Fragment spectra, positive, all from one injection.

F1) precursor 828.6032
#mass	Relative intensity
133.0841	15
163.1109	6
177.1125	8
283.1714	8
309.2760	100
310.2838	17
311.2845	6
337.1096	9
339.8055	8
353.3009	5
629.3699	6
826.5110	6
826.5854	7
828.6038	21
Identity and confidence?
Ion formula C42H86NO14+; adduct and structure open. This scan alone may not settle the call. Retention 8.7 min.

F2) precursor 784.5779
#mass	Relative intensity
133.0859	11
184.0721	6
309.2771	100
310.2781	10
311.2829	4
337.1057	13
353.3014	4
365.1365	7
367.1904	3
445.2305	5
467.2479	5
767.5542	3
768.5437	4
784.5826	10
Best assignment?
Likely formula C40H78O13 ([M+NH4]+, ion C40H82NO13+). This scan alone may not settle the call. (p = 0.73). Retention 8.7 min.
Peak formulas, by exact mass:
133.0859 C6H13O3+
309.2771 C20H37O2+
784.5826 C40H82NO13+ precursor
Possible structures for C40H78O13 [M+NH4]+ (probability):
CCCCCCCCC=CCCCCCCCC(=O)OCCOCCOCCOCCOCCOCCOCCOCCOCCOCCOCCO (in silico) 13%
none of these 87%

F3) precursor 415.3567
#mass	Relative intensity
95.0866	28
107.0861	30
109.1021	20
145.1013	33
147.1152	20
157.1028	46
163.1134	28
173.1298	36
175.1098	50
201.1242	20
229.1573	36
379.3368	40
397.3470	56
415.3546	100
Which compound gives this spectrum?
Ion formula C28H47O2+; adduct and structure open. Retention 9.8 min.

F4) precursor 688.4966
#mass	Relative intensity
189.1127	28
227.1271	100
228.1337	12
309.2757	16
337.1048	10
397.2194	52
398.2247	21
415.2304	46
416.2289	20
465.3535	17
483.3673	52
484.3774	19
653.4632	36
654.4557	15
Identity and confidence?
Best ion formula, uncertain: C37H70NO10+. Retention 9.5 min.
Peak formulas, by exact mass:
227.1271 C12H19O4+
415.2304 C21H35O8+
416.2289 C20H34NO8+
483.3673 C28H51O6+
653.4632 C37H65O9+ (loss of H2O + NH3)
654.4557 C36H64NO9+ (loss of CH6O)

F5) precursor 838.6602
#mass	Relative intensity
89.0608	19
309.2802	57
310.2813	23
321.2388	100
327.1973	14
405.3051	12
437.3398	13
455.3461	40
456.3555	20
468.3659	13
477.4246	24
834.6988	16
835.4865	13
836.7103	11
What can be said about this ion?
No confident formula. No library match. Retention 9.6 min.

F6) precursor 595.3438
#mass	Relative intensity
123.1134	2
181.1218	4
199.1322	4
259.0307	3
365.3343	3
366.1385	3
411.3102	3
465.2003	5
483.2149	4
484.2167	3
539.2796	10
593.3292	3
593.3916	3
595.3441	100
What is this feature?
Losses from the precursor: C4H8 to 539.2796. No confident formula. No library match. Retention 9.1 min.

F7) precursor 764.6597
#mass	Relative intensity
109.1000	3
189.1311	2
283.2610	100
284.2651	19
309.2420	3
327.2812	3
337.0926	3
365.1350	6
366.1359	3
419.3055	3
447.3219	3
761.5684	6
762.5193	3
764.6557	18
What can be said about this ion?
[M+NH4]+ of C43H86O9; a weak lead is CCCCCCCCCCCCCCCC(=O)OCCOCCOCCOCCOCCOCCOCCOCCCCCCCCCCCCC or something close to it. (p = 0.51). Retention 9.8 min.
Peak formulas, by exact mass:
283.2610 C18H35O2+
764.6557 C43H90NO9+ precursor
Possible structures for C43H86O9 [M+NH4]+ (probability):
CCCCCCCCCCCCCCCC(=O)OCCOCCOCCOCCOCCOCCOCCOCCCCCCCCCCCCC 51%
none of these 49%

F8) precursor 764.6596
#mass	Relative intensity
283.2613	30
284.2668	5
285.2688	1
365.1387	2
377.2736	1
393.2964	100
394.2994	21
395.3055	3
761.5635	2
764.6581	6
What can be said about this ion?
Best ion formula, uncertain: C43H90NO9+. This scan alone may not settle the call. Retention 9.7 min.

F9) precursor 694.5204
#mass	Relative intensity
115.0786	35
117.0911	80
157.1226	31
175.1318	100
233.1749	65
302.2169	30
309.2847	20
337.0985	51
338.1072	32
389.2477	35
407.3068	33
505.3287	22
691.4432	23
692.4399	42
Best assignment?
Fragments with one fitting formula: 157.1226 C9H17O2+, 117.0911 C6H13O2+. No confident formula. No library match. Retention 9.0 min.

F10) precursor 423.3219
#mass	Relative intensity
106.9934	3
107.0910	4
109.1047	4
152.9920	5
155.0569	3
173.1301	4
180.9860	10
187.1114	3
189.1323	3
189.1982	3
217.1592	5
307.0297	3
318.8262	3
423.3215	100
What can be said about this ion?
Best ion formula, uncertain: C27H44NaO2+. This ion alone may not settle the call. Retention 9.4 min.

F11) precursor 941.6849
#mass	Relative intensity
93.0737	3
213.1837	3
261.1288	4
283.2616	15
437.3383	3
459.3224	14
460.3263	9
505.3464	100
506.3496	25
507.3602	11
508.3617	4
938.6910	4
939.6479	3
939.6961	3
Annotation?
Best ion formula, uncertain: C60H93O8+. (p = 0.57). Retention 9.4 min.
Peak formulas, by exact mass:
283.2616 C18H35O2+
459.3224 C32H43O2+
505.3464 C37H45O+
507.3602 C37H47O+

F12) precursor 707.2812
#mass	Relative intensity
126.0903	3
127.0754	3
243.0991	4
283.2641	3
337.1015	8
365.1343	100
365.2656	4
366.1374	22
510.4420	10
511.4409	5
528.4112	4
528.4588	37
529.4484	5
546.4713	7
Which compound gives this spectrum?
Best ion formula, uncertain: C40H44NaO10+. (p = 0.54). Retention 8.6 min.
Peak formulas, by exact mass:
243.0991 C13H16NaO3+
365.1343 C20H22NaO5+

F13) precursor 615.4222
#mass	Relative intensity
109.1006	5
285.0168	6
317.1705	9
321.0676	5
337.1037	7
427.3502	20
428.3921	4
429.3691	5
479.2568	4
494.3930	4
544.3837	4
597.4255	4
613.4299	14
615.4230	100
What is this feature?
Fragments with one fitting formula: 109.1006 C8H13+. No confident formula. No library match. Retention 9.0 min.

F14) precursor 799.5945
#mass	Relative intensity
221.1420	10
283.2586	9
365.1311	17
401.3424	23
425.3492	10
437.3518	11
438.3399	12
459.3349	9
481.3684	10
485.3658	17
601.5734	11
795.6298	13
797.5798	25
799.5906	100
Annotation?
Best ion formula, uncertain: C44H84N2O8P+. This ion alone may not settle the call. Retention 9.5 min.

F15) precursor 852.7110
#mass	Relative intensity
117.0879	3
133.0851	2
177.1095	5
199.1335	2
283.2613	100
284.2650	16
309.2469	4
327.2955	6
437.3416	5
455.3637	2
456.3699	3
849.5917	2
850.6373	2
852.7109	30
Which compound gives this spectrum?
Best ion formula, uncertain: C47H98NO11+. (p = 0.65). Retention 9.8 min.
Peak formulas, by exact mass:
283.2613 C18H35O2+
437.3416 C30H45O2+
852.7109 C47H98NO11+ precursor
Possible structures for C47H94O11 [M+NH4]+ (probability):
CCCCCCCCCCCCCCCC(=O)OCCOCCOCCOCCOCCOCCOCCOCCOCCOCCCCCCCCCCCCC 35%
none of these 65%

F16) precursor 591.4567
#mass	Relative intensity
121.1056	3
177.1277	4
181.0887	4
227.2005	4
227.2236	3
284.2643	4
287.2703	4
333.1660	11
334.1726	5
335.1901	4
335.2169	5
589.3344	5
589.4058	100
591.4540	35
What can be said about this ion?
Best ion formula, uncertain: C34H64NaO6+. This scan alone may not settle the call. Some main peaks are unassigned, so the spectrum may be mixed. Retention 9.8 min.

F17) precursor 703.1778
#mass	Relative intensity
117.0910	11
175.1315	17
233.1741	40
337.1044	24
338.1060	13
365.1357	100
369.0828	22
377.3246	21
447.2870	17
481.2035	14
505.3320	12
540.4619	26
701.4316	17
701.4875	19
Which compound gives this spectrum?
Fragments with one fitting formula: 117.0910 C6H13O2+. No confident formula. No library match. Retention 9.1 min.

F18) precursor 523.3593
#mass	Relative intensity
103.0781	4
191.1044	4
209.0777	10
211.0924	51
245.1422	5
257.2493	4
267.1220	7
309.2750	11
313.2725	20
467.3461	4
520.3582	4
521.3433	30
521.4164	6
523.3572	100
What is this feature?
Best ion formula, uncertain: C28H52NaO7+. (p = 0.54). Retention 9.0 min.
Peak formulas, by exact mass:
191.1044 C10H16NaO2+
209.0777 C9H14NaO4+
211.0924 C9H16NaO4+
267.1220 C14H19O5+
309.2750 C18H38NaO2+
313.2725 C19H37O3+
523.3572 C28H52NaO7+ precursor

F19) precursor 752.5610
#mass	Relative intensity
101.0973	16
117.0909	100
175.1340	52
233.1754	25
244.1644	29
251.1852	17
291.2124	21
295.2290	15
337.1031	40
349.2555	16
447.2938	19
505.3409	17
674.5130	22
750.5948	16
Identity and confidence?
Best ion formula, uncertain: C43H79NO7P+. This scan alone may not settle the call. Retention 9.4 min.

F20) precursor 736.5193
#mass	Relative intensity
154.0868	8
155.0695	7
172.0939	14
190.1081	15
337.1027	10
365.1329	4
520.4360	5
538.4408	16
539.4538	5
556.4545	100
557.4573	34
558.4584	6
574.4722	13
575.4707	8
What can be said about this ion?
Likely formula C38H73NO12 ([M+H]+, ion C38H74NO12+). (p = 0.80). Retention 8.6 min.
Peak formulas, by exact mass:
155.0695 C8H11O3+
556.4545 C32H62NO6+
Possible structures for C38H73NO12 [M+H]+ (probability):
CCCCCCCCCCCCCCCCCCCCCCC(O)C(=O)NC(COC1OC(CO)C(O)C(O)C1O)C(O)C(O)CCCC(=O)O (in silico) 13%
none of these 87%

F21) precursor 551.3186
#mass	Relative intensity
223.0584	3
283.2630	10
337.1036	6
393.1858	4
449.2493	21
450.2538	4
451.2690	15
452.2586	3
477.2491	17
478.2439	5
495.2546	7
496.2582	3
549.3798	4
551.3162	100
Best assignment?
Likely formula C28H48O9 ([M+Na]+, ion C28H48NaO9+). This ion alone may not settle the call. (p = 0.75). Retention 8.7 min.
Peak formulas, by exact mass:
223.0584 C11H11O5+
283.2630 C18H35O2+
393.1858 C19H30NaO7+
449.2493 C23H38NaO7+
451.2690 C25H39O7+
495.2546 C24H40NaO9+ (loss of C4H8)
551.3162 C28H48NaO9+ precursor

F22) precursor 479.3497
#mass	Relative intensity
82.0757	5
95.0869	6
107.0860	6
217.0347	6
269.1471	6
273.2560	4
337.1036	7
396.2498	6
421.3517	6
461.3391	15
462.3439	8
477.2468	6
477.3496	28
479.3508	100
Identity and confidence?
Losses from the precursor: H2O to 461.3391. Fragments with one fitting formula: 107.0860 C8H11+. No confident formula. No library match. Retention 9.6 min.

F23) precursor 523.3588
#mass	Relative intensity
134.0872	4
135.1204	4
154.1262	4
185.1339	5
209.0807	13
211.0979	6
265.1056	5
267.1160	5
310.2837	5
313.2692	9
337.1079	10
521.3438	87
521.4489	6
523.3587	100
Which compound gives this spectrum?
Best ion formula, uncertain: C30H51O7+. This scan alone may not settle the call. Retention 9.0 min.

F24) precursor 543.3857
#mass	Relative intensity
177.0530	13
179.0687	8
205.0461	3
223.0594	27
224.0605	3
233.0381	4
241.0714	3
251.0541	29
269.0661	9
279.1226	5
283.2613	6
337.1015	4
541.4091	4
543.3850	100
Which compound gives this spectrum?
Best ion formula, uncertain: C28H56NaO8+. This ion alone may not settle the call. Retention 8.8 min.

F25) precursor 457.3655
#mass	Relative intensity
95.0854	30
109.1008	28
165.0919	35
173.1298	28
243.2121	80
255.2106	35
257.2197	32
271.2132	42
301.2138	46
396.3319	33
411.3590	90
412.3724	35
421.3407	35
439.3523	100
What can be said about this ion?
Ion formula C30H49O3+; adduct and structure open. Retention 9.5 min.

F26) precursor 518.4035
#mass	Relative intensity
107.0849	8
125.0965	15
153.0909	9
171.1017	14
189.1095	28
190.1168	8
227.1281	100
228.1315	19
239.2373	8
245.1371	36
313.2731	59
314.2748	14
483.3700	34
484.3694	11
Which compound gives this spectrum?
Best ion formula, uncertain: C28H56NO7+. Retention 9.1 min.
Peak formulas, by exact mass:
107.0849 C8H11+
125.0965 C8H13O+
153.0909 C9H13O2+
171.1017 C9H15O3+
227.1281 C12H19O4+
239.2373 C16H31O+
245.1371 C12H21O5+
313.2731 C19H37O3+

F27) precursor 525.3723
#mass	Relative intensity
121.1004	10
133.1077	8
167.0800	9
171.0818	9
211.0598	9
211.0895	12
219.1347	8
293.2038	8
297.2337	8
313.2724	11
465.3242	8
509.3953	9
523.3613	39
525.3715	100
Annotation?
Best ion formula, uncertain: C28H54NaO7+. This ion alone may not settle the call. Retention 9.0 min.

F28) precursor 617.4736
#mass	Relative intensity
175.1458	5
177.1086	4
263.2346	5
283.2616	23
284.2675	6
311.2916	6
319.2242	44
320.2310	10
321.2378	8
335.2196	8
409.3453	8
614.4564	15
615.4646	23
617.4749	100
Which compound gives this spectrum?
Best ion formula, uncertain: C38H65O6+. This scan alone may not settle the call. (p = 0.77). Retention 9.8 min.
Peak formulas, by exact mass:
283.2616 C18H35O2+
319.2242 C20H31O3+
335.2196 C20H31O4+
409.3453 C29H45O+
617.4749 C38H65O6+ precursor

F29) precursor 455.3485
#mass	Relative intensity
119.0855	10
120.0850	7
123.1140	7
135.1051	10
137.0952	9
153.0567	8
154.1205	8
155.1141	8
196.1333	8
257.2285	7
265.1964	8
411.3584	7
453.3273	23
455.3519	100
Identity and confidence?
Best ion formula, uncertain: C30H47O3+. This scan alone may not settle the call. Retention 9.6 min.

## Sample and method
Organism or sample type: Homo sapiens
MS platform: maXis
Study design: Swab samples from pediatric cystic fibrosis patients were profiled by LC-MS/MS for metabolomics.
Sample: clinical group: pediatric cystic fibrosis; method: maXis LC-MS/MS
Title: Pediatric CF samples
Accession: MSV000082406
